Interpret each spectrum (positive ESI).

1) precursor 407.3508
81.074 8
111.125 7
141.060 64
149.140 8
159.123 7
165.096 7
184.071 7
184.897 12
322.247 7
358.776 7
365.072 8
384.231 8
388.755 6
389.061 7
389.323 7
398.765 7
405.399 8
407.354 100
Small ions: 159.123 C6H15N4O+, 149.140 C5H17N4O+. tR 8.6 min.

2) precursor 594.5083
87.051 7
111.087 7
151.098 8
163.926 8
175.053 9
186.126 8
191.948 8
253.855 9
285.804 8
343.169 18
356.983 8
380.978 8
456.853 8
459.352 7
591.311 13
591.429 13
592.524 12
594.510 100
Tentative composition C36H68NO5+. This scan alone may not settle the call. tR 9.1 min.

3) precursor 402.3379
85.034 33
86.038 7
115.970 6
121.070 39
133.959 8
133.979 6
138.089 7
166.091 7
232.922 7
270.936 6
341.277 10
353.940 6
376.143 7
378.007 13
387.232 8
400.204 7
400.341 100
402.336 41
Tentative composition C26H44NO2+. This scan alone may not settle the call. Some main peaks are unassigned, so the spectrum may be mixed. tR 7.3 min.

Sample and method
Sample origin: Homo sapiens
Instrument: impact
Study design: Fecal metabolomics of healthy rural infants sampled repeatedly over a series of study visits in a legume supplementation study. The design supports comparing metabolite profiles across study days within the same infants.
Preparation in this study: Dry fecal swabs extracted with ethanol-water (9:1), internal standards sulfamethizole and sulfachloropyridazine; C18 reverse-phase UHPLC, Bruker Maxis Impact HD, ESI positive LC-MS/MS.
Sample: time: day 14; extract: ethanol-water (9:1); material: feces; clinical group: healthy; method: C18 reverse phase, ESI positive, Maxis Impact HD
Study: Malawi Legume Study
Tags: Stool, metabolomics
Accession: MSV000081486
